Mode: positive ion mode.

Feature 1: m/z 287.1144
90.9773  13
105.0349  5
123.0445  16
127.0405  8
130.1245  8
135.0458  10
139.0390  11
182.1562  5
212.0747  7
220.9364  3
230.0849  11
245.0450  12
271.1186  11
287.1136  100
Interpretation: Tentative composition C13H19O7+. Elutes at 74 s.

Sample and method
Species named by the depositors: Homo sapiens
Instrument: Q Exactive
Preparation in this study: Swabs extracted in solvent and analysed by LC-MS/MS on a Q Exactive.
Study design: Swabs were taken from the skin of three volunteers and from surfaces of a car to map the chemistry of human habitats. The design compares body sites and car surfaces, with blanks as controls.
Sample: material: car surface swab; area: button
Dataset: MS Group 3 through 3
Repository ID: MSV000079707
